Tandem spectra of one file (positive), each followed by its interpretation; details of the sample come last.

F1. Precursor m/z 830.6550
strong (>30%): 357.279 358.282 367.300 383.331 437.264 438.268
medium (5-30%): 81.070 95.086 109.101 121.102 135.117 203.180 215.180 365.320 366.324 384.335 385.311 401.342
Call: By mass alone: 135.117 C10H15+, 121.102 C9H13+, 109.101 C8H13+, 95.086 C7H11+, 81.070 C6H9+. Observed at 5.0 min.

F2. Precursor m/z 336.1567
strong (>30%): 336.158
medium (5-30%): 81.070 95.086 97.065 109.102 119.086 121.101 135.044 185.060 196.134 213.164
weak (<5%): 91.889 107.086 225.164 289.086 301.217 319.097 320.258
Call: [M+Na]+ of C19H23NO3; a weak lead is O=C(C=CCCC=Cc1ccc2c(c1)OCO2)N1CCCCC1 or something close to it. Likely class: Benzodioxoles. Another ion of the same compound would help confirm this. (p = 0.51). Observed at 5.0 min.
Fragment ions: m/z 336.158 C19H23NNaO3+ precursor | m/z 225.164 C17H21+ | m/z 213.164 C16H21+ | m/z 196.134 C11H18NO2+ | m/z 185.060 C12H9O2+ | m/z 135.044 C8H7O2+ | m/z 121.101 C9H13+ | m/z 119.086 C9H11+ | m/z 109.102 C8H13+ | m/z 107.086 C8H11+ | m/z 97.065 C6H9O+ | m/z 95.086 C7H11+ | m/z 81.070 C6H9+

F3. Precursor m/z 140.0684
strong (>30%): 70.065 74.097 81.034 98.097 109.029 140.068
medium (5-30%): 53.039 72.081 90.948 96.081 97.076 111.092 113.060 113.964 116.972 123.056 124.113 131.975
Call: Ion formula probably C5H11NNaO2+. This spectrum alone may not be enough to confirm it. Observed at 5.0 min.

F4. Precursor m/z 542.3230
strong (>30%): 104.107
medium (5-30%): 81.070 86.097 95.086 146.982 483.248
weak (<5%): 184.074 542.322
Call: Likely formula C26H50NO7P ([M+Na]+, ion C26H50NNaO7P+). (p = 0.94). Observed at 5.1 min.
Fragment ions: m/z 542.322 C26H50NNaO7P+ precursor | m/z 483.248 C23H41NaO7P+ loss of C3H9N | m/z 146.982 C2H5NaO4P+ | m/z 104.107 C5H14NO+ | m/z 95.086 C7H11+ | m/z 86.097 C5H12N+ | m/z 81.070 C6H9+

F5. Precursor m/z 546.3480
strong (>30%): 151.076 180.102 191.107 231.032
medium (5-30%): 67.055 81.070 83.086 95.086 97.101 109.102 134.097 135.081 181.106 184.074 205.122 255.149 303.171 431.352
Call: Ion formula probably C28H52NO7S+. (p = 0.66). Observed at 5.2 min.
Fragment ions: m/z 231.032 C9H11O5S+ | m/z 205.122 C13H17O2+ | m/z 191.107 C12H15O2+ | m/z 184.074 C9H12O4+• | m/z 180.102 C10H14NO2+ | m/z 151.076 C9H11O2+ | m/z 135.081 C9H11O+ | m/z 109.102 C8H13+ | m/z 97.101 C7H13+ | m/z 95.086 C7H11+ | m/z 83.086 C6H11+ | m/z 81.070 C6H9+ | m/z 67.055 C5H7+

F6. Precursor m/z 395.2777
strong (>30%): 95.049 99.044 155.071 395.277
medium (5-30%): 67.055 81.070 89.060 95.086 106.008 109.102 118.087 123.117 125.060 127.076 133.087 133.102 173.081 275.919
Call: By mass alone: 173.081 C8H13O4+, 155.071 C8H11O3+, 133.102 C10H13+, 127.076 C7H11O2+, 125.060 C7H9O2+, 123.117 C9H15+, 118.087 C5H12NO2+, 109.102 C8H13+, 99.044 C5H7O2+, 95.086 C7H11+, 95.049 C6H7O+, 89.060 C4H9O2+, 81.070 C6H9+, 67.055 C5H7+. Observed at 5.2 min.

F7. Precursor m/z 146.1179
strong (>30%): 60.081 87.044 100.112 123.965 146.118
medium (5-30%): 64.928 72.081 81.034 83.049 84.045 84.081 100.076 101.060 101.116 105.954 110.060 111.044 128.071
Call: Ion formula C7H16NO2+; adduct and structure open. (p = 1.00). Observed at 5.2 min.
Fragment ions: m/z 146.118 C7H16NO2+ precursor | m/z 101.060 C5H9O2+ loss of C2H7N | m/z 100.112 C6H14N+ loss of CH2O2 | m/z 100.076 C5H10NO+ loss of C2H6O | m/z 87.044 C4H7O2+ loss of C3H9N | m/z 84.081 C5H10N+ loss of C2H6O2 | m/z 84.045 C4H6NO+ loss of C3H10O | m/z 83.049 C5H7O+ loss of C2H9NO | m/z 72.081 C4H10N+ loss of C3H6O2 | m/z 60.081 C3H10N+ loss of C4H6O2

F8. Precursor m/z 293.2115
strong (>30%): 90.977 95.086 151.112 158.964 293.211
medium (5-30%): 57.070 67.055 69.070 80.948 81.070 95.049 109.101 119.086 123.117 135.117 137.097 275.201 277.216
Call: Ion formula C18H29O3+; adduct and structure open. (p = 1.00). Observed at 5.2 min.
Fragment ions: m/z 293.211 C18H29O3+ precursor | m/z 275.201 C18H27O2+ loss of H2O | m/z 151.112 C10H15O+ | m/z 137.097 C9H13O+ | m/z 135.117 C10H15+ | m/z 123.117 C9H15+ | m/z 119.086 C9H11+ | m/z 109.101 C8H13+ | m/z 95.086 C7H11+ | m/z 95.049 C6H7O+ | m/z 81.070 C6H9+ | m/z 69.070 C5H9+ | m/z 67.055 C5H7+ | m/z 57.070 C4H9+

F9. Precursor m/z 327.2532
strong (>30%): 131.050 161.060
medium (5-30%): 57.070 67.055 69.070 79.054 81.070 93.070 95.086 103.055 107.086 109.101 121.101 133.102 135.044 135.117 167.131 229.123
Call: Likely formula C19H34O4 ([M+H]+, ion C19H35O4+). (p = 0.73). Observed at 5.3 min.
Fragment ions: m/z 135.117 C10H15+ | m/z 135.044 C8H7O2+ | m/z 133.102 C10H13+ | m/z 131.050 C9H7O+ | m/z 121.101 C9H13+ | m/z 109.101 C8H13+ | m/z 107.086 C8H11+ | m/z 103.055 C8H7+ | m/z 95.086 C7H11+ | m/z 93.070 C7H9+ | m/z 81.070 C6H9+ | m/z 79.054 C6H7+ | m/z 69.070 C5H9+ | m/z 67.055 C5H7+ | m/z 57.070 C4H9+

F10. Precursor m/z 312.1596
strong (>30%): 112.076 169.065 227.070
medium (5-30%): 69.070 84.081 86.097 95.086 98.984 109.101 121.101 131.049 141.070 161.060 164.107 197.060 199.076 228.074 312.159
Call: [M+H]+ of C19H21NO3, probably Piperettine, O=C(C=CC=CC=Cc1ccc2c(c1)OCO2)N1CCCCC1. Likely class: Benzodioxoles. (p = 0.71). Observed at 5.4 min.
Structure candidates for C19H21NO3 [M+H]+, most likely first: Piperettine, O=C(C=CC=CC=Cc1ccc2c(c1)OCO2)N1CCCCC1, p=0.71 | other, p=0.29
Fragment ions: m/z 312.159 C19H22NO3+ precursor | m/z 227.070 C14H11O3+ (*C(=O)C=CC=CC=Cc1ccc2c(c1)OCO2) | m/z 199.076 C13H11O2+ (*C=CC=CC=Cc1ccc2c(c1)OCO2) | m/z 197.060 C13H9O2+ | m/z 169.065 C12H9O+ | m/z 164.107 C10H14NO+ (*C=CC=CC(=O)N1CCCCC1) | m/z 161.060 C10H9O2+ | m/z 141.070 C11H9+ | m/z 131.049 C9H7O+ | m/z 121.101 C9H13+ | m/z 112.076 C6H10NO+ (*C(=O)N1CCCCC1) | m/z 109.101 C8H13+ | m/z 95.086 C7H11+ | m/z 86.097 C5H12N+ (*N1CCCCC1) | m/z 84.081 C5H10N+ tetrahydropyridinium (piperidine type) | m/z 69.070 C5H9+

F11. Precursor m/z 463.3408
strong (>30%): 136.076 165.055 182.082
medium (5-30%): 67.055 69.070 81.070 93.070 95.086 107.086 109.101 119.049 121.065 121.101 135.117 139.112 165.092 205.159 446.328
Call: By mass alone: 165.092 C10H13O2+, 139.112 C9H15O+, 136.076 C8H10NO+, 135.117 C10H15+, 121.101 C9H13+, 121.065 C8H9O+, 109.101 C8H13+, 107.086 C8H11+, 95.086 C7H11+, 93.070 C7H9+, 81.070 C6H9+, 69.070 C5H9+, 67.055 C5H7+. Often a marker: 136.076 (tyrosine immonium); isomers are possible. Observed at 5.4 min.

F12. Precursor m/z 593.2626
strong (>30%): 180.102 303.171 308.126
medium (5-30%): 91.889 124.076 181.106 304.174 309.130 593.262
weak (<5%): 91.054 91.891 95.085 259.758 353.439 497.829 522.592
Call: Ion formula C34H38N2NaO6+; adduct and structure open. This scan alone may not settle the call. (p = 0.93). Observed at 5.5 min.
Structure candidates for C17H19NO3 [2M+Na]+, most likely first: Piperine, O=C(C=CC=Cc1ccc2c(c1)OCO2)N1CCCCC1, p=0.30 | other, p=0.70
Fragment ions: m/z 593.262 C34H38N2NaO6+ precursor | m/z 308.126 C17H19NNaO3+ | m/z 303.171 C17H23N2O3+ | m/z 180.102 C10H14NO2+ | m/z 124.076 C7H10NO+ | m/z 95.085 C7H11+ | m/z 91.054 C7H7+

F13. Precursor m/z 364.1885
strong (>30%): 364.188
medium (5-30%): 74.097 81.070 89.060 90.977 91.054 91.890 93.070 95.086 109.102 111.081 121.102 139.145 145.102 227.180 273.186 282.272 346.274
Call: Ion formula C21H27NNaO3+; adduct and structure open. Another ion of the same compound would help confirm this. (p = 0.98). Observed at 5.5 min.
Fragment ions: m/z 364.188 C21H27NNaO3+ precursor | m/z 273.186 C18H25O2+ loss of C3H2NNaO | m/z 227.180 C17H23+ | m/z 145.102 C11H13+ | m/z 121.102 C9H13+ | m/z 111.081 C7H11O+ | m/z 109.102 C8H13+ | m/z 95.086 C7H11+ | m/z 93.070 C7H9+ | m/z 91.054 C7H7+ | m/z 81.070 C6H9+ | m/z 74.097 C4H12N+

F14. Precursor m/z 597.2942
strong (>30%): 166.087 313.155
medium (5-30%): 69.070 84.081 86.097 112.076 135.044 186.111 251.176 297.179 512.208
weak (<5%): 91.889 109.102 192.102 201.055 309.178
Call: [M+H]+ of C36H40N2O6; a weak lead is O=C(C1C(C=CC=Cc2ccc3c(c2)OCO3)C(C=Cc2ccc3c(c2)OCO3)C1C(=O)N1CCCCC1)N1CCCCC1 or something close to it. This scan alone may not settle the call. (p = 0.50). Observed at 5.9 min.
Structure candidates for C36H40N2O6 [M+H]+, most likely first: O=C(C1C(C=CC=Cc2ccc3c(c2)OCO3)C(C=Cc2ccc3c(c2)OCO3)C1C(=O)N1CCCCC1)N1CCCCC1, p=0.28 | O=C(C=CC1C(C=Cc2ccc3c(c2)OCO3)C(C=Cc2ccc3c(c2)OCO3)C1C(=O)N1CCCCC1)N1CCCCC1, p=0.03 | other, p=0.69
Fragment ions: m/z 512.208 C31H30NO6+ loss of C5H11N | m/z 313.155 C18H21N2O3+ | m/z 251.176 C14H23N2O2+ | m/z 201.055 C12H9O3+ | m/z 192.102 C11H14NO2+ | m/z 166.087 C9H12NO2+ | m/z 135.044 C8H7O2+ | m/z 112.076 C6H10NO+ | m/z 109.102 C8H13+ | m/z 86.097 C5H12N+ | m/z 84.081 C5H10N+ | m/z 69.070 C5H9+

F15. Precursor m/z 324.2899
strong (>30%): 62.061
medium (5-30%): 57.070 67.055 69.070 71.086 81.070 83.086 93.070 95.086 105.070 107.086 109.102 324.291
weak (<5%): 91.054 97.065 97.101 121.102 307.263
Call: A weak lead: NAE 18:2, C20H37NO2, [M+H]+. (p = 0.66). Observed at 6.1 min.
Fragment ions: m/z 324.291 C20H38NO2+ precursor | m/z 121.102 C9H13+ | m/z 109.102 C8H13+ | m/z 107.086 C8H11+ | m/z 105.070 C8H9+ | m/z 97.101 C7H13+ | m/z 97.065 C6H9O+ | m/z 95.086 C7H11+ | m/z 93.070 C7H9+ | m/z 91.054 C7H7+ | m/z 83.086 C6H11+ | m/z 81.070 C6H9+ | m/z 71.086 C5H11+ | m/z 69.070 C5H9+ | m/z 67.055 C5H7+ | m/z 62.061 C2H8NO+ | m/z 57.070 C4H9+

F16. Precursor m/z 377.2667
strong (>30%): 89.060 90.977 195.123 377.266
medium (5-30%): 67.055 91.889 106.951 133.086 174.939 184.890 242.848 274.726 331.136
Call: Ion formula C21H38NaO4+; adduct and structure open. Another ion of the same compound would help confirm this. Observed at 6.3 min.

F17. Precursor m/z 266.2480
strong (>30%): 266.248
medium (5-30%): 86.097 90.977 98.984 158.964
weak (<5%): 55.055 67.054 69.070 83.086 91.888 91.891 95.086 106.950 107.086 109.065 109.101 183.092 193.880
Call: Ion formula probably C17H32NO+. Observed at 6.3 min.

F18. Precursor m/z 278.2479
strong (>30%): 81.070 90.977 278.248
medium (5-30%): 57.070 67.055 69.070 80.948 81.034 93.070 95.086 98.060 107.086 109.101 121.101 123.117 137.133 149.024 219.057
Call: Likely formula C18H31NO ([M+H]+, ion C18H32NO+). (p = 0.76). Observed at 6.4 min.
Fragment ions: m/z 278.248 C18H32NO+ precursor | m/z 137.133 C10H17+ | m/z 123.117 C9H15+ | m/z 121.101 C9H13+ | m/z 109.101 C8H13+ | m/z 107.086 C8H11+ | m/z 98.060 C5H8NO+ | m/z 95.086 C7H11+ | m/z 93.070 C7H9+ | m/z 81.070 C6H9+ | m/z 81.034 C5H5O+ | m/z 69.070 C5H9+ | m/z 67.055 C5H7+ | m/z 57.070 C4H9+

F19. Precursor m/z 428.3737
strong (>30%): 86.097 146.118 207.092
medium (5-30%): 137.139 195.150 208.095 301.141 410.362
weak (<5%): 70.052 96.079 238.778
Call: Ion formula probably C25H50NO4+. Observed at 6.5 min.

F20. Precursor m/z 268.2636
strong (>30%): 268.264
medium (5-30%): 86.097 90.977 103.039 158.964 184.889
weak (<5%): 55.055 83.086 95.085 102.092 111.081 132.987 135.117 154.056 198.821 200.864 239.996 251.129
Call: Ion formula probably C17H34NO+. This scan alone may not settle the call. Observed at 6.5 min.

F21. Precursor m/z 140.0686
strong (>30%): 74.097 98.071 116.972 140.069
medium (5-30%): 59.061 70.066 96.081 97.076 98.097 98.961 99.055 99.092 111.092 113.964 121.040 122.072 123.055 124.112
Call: By mass alone: 99.055 C4H7N2O+, 98.071 C4H8N3+, 70.066 C4H8N+, 59.061 C2H7N2+. Often a marker: 70.066 (proline immonium); isomers are possible. Observed at 6.7 min.

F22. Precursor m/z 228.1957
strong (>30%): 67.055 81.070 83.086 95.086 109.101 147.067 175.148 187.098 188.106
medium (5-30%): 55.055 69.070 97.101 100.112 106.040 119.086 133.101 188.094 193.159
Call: Likely formula C13H25NO2 ([M+H]+, ion C13H26NO2+). (p = 0.82). Observed at 7.5 min.
Structure candidates for C13H25NO2 [M+H]+, most likely first: 13-aminotridec-8-enoic acid, NCCCCC=CCCCCCCC(=O)O, p=0.48 | other, p=0.52
Fragment ions: m/z 193.159 C13H21O+ loss of H2O + NH3 | m/z 175.148 C13H19+ loss of 2 H2O + NH3 | m/z 133.101 C10H13+ loss of C3H13NO2 | m/z 119.086 C9H11+ | m/z 109.101 C8H13+ | m/z 100.112 C6H14N+ | m/z 97.101 C7H13+ | m/z 95.086 C7H11+ | m/z 83.086 C6H11+ | m/z 81.070 C6H9+ | m/z 69.070 C5H9+ | m/z 67.055 C5H7+ | m/z 55.055 C4H7+

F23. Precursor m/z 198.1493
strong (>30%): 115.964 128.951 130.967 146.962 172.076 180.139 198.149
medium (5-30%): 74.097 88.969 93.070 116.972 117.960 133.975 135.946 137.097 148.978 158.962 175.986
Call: Ion formula C11H20NO2+; adduct and structure open. Some main peaks are unassigned, so the spectrum may be mixed. Observed at 8.4 min.

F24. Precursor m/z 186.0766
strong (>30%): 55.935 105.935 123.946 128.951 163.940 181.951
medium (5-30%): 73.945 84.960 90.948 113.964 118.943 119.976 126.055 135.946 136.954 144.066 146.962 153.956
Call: Likely inorganic or metal-containing ion. (p = 0.80). Observed at 9.1 min.

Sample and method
Species: Homo sapiens
MS platform: Q Exactive
Preparation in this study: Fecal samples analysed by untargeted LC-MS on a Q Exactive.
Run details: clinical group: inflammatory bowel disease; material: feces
Dataset: IBD Stool Samples Metabolomics
Tags: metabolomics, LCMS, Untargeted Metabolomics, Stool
